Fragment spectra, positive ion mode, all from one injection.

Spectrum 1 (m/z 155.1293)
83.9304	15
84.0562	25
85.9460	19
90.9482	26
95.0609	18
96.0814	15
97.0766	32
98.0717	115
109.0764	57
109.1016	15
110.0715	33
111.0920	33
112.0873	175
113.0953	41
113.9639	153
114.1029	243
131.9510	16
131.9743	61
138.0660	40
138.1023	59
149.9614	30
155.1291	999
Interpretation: Composition C7H15N4+; not identified further. A better scan would help confirm this. Observed at 381 s.
Annotated peaks: m/z 84.0562 C3H6N3+; m/z 95.0609 C5H7N2+; m/z 96.0814 C6H10N+; m/z 97.0766 C5H9N2+; m/z 98.0717 C4H8N3+; m/z 109.0764 C6H9N2+; m/z 110.0715 C5H8N3+; m/z 111.0920 C6H11N2+; m/z 112.0873 C5H10N3+; m/z 114.1029 C5H12N3+; m/z 138.1023 C7H12N3+; m/z 155.1291 C7H15N4+ (precursor)

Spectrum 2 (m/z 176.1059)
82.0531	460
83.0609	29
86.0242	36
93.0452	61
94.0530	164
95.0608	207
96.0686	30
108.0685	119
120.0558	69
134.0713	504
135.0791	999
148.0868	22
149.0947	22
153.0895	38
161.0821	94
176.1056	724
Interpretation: Low-mass fragments fit 161.0821 C8H9N4+, 134.0713 C7H8N3+, 120.0558 C6H6N3+. No formula scored well. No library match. Observed at 385 s.

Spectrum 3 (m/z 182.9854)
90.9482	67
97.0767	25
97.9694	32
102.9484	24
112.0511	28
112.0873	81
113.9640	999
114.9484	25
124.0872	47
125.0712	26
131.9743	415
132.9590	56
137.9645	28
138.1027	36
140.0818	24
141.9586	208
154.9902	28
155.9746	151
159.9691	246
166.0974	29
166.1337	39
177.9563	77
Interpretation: Reads as inorganic or metal-containing ion. A better scan would help confirm this. Observed at 389 s.

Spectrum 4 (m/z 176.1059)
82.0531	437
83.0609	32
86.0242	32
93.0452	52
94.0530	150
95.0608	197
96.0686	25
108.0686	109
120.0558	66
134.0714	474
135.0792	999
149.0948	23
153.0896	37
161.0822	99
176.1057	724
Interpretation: Low-mass fragments fit 161.0822 C8H9N4+, 134.0714 C7H8N3+, 120.0558 C6H6N3+. No formula scored well. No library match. Observed at 390 s.

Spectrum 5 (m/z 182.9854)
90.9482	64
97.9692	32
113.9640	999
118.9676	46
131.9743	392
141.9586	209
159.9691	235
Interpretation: Reads as inorganic or metal-containing ion. Observed at 395 s.

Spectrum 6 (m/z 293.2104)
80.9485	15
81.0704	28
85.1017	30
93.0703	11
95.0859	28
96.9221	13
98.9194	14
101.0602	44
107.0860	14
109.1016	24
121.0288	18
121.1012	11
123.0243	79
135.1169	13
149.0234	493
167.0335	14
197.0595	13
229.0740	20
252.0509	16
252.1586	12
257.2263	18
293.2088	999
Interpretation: Tentative formulas, best first: C18H29O3+ (60% of fragment height). Assuming C18H29O3+: main product ions: 109.1016 C8H13+, 101.0602 C5H9O2+, 95.0859 C7H11+, 85.1017 C6H13+, 81.0704 C6H9+. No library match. Observed at 395 s.

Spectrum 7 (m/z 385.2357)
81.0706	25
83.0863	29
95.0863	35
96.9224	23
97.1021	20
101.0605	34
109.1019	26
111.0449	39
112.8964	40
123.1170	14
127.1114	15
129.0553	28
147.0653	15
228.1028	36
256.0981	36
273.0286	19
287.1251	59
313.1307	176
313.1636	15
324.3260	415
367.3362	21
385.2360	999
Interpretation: Tentative composition C22H34NaO4+. A better scan would help confirm this. Observed at 397 s.

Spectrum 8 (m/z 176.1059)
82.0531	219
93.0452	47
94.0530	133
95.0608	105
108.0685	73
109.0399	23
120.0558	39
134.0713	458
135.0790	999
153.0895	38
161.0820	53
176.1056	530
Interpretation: Low-mass fragments fit 161.0820 C8H9N4+, 134.0713 C7H8N3+. No formula scored well. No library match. Observed at 398 s.

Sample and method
MS platform: Q Exactive
Preparation in this study: PPL solid-phase extracts of seawater, native spray infusion with iron addition, Q Exactive mass spectrometer.
Sample metadata: method: native spray with iron addition, Q Exactive; run type: pooled QC
Data set: CCE 2017 Functional Metabolomics (Native Spray - Iron Addition)
